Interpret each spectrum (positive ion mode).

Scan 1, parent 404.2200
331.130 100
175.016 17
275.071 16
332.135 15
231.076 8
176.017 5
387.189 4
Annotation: Likely metal adduct ion. It comes off at 5.7 min.

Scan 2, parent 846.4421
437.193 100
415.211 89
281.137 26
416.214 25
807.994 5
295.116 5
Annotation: Tentative composition C48H64NO12+. This ion alone may not settle the call. It comes off at 5.8 min.

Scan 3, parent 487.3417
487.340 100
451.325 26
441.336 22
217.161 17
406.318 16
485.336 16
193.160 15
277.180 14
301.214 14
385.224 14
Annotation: Tentative composition C30H47O5+. Much of the strong signal is not assigned to this ion. It comes off at 5.9 min.

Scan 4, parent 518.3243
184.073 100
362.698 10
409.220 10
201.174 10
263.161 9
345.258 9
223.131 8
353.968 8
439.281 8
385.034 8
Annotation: Ion C26H49NO7P+, likely [M+H]+ of C26H48NO7P; structure open. It comes off at 5.9 min.
Assigned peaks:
439.281 C21H44O7P+
184.073 C5H15NO4P+

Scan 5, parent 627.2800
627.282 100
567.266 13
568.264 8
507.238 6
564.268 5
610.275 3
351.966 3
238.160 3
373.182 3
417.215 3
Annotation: Tentative composition C35H39N4O7+. A better scan would help confirm this. It comes off at 6.0 min.

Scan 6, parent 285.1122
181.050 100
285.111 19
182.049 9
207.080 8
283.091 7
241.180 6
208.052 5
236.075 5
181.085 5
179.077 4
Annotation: Ion C17H17O4+, likely [M+H]+ of C17H16O4; structure open. It comes off at 6.1 min.

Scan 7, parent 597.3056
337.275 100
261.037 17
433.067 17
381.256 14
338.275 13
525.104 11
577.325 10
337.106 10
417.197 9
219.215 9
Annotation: Tentative composition C27H50O12P+. A better scan would help confirm this. It comes off at 6.1 min.

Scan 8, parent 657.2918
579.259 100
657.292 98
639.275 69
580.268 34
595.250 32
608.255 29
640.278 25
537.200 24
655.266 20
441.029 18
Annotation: Tentative composition C36H41N4O8+. It comes off at 6.3 min.

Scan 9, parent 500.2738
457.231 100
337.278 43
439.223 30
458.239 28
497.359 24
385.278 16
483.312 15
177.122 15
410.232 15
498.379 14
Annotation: Probably LPE 18:2, C23H44NO7P, as [M+Na]+. It comes off at 6.3 min.

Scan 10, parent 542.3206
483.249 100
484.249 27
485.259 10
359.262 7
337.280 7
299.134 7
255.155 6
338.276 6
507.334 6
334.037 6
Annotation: Tentatively the lipid LPC 18:2 (C26H50NO7P, [M+Na]+). It comes off at 6.3 min.
Assigned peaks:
483.249 C23H41NaO7P+

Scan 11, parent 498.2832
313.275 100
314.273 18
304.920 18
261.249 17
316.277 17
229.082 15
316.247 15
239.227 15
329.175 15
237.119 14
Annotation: Probably LPS 16:0, C22H44NO9P, as [M+H]+. It comes off at 6.4 min.

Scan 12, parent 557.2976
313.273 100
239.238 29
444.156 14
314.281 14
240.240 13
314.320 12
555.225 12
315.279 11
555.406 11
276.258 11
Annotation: Tentatively the lipid SQMG 16:0 (C25H48O11S, [M+H]+). A better scan would help confirm this. It comes off at 6.4 min.
Assigned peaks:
313.273 C19H37O3+
239.238 C16H31O+

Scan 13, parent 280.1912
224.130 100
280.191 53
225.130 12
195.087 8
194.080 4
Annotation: Tentative composition C16H26NO3+. A better scan would help confirm this. It comes off at 6.5 min.

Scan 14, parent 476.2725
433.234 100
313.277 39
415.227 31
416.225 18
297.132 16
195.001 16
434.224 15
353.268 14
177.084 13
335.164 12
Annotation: Tentatively the lipid LPE 16:0 (C21H44NO7P, [M+Na]+). It comes off at 6.5 min.

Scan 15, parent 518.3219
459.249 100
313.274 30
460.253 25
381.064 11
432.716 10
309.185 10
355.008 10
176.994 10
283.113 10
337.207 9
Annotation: Tentatively the lipid LPC 16:0 (C24H50NO7P, [M+Na]+). It comes off at 6.5 min.
Assigned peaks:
459.249 C21H41NaO7P+
313.274 C19H37O3+

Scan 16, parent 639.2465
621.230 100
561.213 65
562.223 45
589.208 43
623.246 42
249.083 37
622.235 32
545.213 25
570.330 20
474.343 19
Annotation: Tentative composition C35H35N4O8+. A better scan would help confirm this. It comes off at 6.6 min.

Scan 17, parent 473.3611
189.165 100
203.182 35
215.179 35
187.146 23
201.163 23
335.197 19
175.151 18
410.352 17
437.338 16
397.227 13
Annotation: Ion formula C30H49O4+; adduct and structure open. It comes off at 6.6 min.

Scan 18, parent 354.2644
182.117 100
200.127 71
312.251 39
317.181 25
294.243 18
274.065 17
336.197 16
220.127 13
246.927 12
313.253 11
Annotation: Tentative composition C20H36NO4+. It comes off at 6.6 min.
Assigned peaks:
294.243 C18H32NO2+
200.127 C10H18NO3+
182.117 C10H16NO2+

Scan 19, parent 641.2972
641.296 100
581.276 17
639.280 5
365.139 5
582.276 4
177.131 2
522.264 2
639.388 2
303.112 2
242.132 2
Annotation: Tentative composition C36H41N4O7+. A better scan would help confirm this. It comes off at 6.6 min.
Ranked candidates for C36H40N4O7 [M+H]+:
CCC1c2cc3[nH]c4c(c3C)C(=O)C(O)(C(=O)OC)c4c3nc(cc4[nH]c(cc(n2)C1C)c(C(C)=O)c4C)C(C)C3CCC(=O)OC: 0.14
CC(=O)OC(C)C1=C(C)c2cc3[nH]c(cc4[nH]c(cc5nc(cc1n2)C(C)=C5CCC(=O)O)c(CCC(=O)O)c4C)c(C)c3C(C)O: 0.12
CC(=O)OC(C)C1=C(C)c2cc3nc(cc4[nH]c(cc5[nH]c(cc1n2)c(C)c5C(C)O)c(C)c4CCC(=O)O)C(CCC(=O)O)=C3C: 0.09
not listed: 0.65
Assigned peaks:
641.296 C36H41N4O7+ precursor
581.276 C34H37N4O5+
522.264 C34H36NO4+
303.112 C19H15N2O2+

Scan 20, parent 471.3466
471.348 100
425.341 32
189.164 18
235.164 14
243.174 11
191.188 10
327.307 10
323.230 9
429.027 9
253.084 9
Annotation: Ion C30H47O4+, likely [M+H]+ of C30H46O4; structure open. It comes off at 6.7 min.

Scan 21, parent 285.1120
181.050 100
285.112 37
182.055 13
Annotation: Ion C17H17O4+, likely [M+H]+ of C17H16O4; structure open. A better scan would help confirm this. It comes off at 6.7 min.
Ranked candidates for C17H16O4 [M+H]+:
Alpinetin Methyl Ether, COc1cc(OC)c2c(c1)OC(c1ccccc1)CC2=O: 0.05
Flavokawain b, COc1cc(O)c(C(=O)C=Cc2ccccc2)c(OC)c1: 0.04
Demethoxymatteucinol, Cc1c(O)c(C)c2c(c1O)C(=O)CC(c1ccccc1)O2: 0.04
COc1cc(O)c(C=O)c2c1CCC(c1ccccc1)O2: 0.03
not listed: 0.84
Assigned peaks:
285.112 C17H17O4+ precursor
181.050 C9H9O4+

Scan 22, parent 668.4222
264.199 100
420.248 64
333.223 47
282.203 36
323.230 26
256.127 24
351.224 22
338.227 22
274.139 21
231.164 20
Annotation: Ion C33H58N5O9+, likely [M+H]+ of C33H57N5O9; structure open. It comes off at 6.7 min.
Ranked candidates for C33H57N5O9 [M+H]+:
Stephensiolide F, CCCCCCC=CCCCC(=O)NC1C(=O)NC(CO)C(=O)NC(CO)C(=O)NC(C(C)C)C(=O)NC(C(C)CC)C(=O)OC1C: 0.38
not listed: 0.62
Assigned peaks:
420.248 C22H34N3O5+
351.224 C14H31N4O6+
338.227 C14H32N3O6+
282.203 C11H28N3O5+
274.139 C11H20N3O5+

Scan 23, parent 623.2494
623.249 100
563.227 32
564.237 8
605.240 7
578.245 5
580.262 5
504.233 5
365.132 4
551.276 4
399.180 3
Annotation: Ion C35H35N4O7+, likely [M+H]+ of C35H34N4O7; structure open. Class: Tetrapyrroles and derivatives. A better scan would help confirm this. It comes off at 6.8 min.
Ranked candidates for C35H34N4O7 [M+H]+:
CCC1=C(C)c2cc3nc(cc4[nH]c(c5c6[nH]c(cc1n2)c(C)c6C(=O)OC5=O)C(CCC(=O)OC)C4C)C(C)=C3C=CC(=O)O: 0.13
C=CC1=C(C)C2=NC1=CC1=NC(=CC3=NC4=C(C5=NC(=C2)C(C)C5CCC(=O)O)C(O)(C(=O)OC)OC(=O)C4=C3C)C(CC)=C1C (in silico): 0.06
not listed: 0.81
Assigned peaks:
623.249 C35H35N4O7+ precursor
605.240 C35H33N4O6+
563.227 C33H31N4O5+
365.132 C29H17+

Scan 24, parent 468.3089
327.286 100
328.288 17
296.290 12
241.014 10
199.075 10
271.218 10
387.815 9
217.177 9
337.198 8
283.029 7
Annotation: Ion formula C22H47NO7P+; adduct and structure open. It comes off at 6.8 min.

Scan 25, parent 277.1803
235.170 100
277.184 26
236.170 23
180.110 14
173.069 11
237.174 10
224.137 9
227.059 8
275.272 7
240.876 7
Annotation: Ion formula C17H25O3+; adduct and structure open. A better scan would help confirm this. It comes off at 6.8 min.

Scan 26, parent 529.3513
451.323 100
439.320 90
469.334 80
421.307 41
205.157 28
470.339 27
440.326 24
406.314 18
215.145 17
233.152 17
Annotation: Ion C32H49O6+, likely [M+H]+ of C32H48O6; structure open. It comes off at 6.9 min.

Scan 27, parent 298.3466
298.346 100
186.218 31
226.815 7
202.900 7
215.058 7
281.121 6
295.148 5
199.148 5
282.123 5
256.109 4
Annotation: Tentative composition C20H44N+. It comes off at 7.0 min.

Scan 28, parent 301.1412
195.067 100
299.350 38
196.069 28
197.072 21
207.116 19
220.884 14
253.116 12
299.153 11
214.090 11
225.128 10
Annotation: Tentative composition C16H22NaO4+. A better scan would help confirm this. It comes off at 7.0 min.

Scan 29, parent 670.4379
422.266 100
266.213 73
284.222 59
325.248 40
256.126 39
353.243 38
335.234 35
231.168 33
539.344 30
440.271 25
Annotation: Tentatively Stephensiolide I, CCCCCCCCCCCC(=O)NC1C(=O)NC(CO)C(=O)NC(CO)C(=O)NC(C(C)C)C(=O)NC(C(C)CC)C(=O)OC1C or a related isomer (C33H59N5O9, [M+H]+). Class: Peptidomimetics. It comes off at 7.0 min.
Ranked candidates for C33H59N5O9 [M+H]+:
Stephensiolide I, CCCCCCCCCCCC(=O)NC1C(=O)NC(CO)C(=O)NC(CO)C(=O)NC(C(C)C)C(=O)NC(C(C)CC)C(=O)OC1C: 0.27
not listed: 0.73
Assigned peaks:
539.344 C27H47N4O7+
440.271 C17H38N5O8+
353.243 C19H33N2O4+
335.234 C22H29N3+•
325.248 C18H33N2O3+
284.222 C16H30NO3+
256.126 C6H18N5O6+

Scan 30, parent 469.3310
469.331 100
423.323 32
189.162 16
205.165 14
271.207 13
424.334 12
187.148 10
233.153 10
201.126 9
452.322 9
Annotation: Ion formula C30H45O4+; adduct and structure open. It comes off at 7.0 min.

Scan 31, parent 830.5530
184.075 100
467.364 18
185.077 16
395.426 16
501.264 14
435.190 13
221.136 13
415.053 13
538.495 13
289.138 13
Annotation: Tentative composition C44H81NO11P+. It comes off at 7.1 min.

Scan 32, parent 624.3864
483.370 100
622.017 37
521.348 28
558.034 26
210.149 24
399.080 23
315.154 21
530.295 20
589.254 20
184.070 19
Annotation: Tentative composition C30H59NO10P+. It comes off at 7.1 min.

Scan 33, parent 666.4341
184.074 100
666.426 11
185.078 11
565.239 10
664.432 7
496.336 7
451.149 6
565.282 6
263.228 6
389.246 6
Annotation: Tentative composition C33H65NO10P+. It comes off at 7.1 min.

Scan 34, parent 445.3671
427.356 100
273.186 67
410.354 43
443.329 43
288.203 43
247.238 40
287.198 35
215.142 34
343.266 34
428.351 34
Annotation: Ion formula C29H49O3+; adduct and structure open. Much of the strong signal is not assigned to this ion. It comes off at 7.2 min.

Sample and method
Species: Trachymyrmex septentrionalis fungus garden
Mass spectrometer: maXis
Extract: dichloromethane/methanol
Method: C18 reversed phase, ESI, maXis Q-TOF
Material: fungus garden
Dataset: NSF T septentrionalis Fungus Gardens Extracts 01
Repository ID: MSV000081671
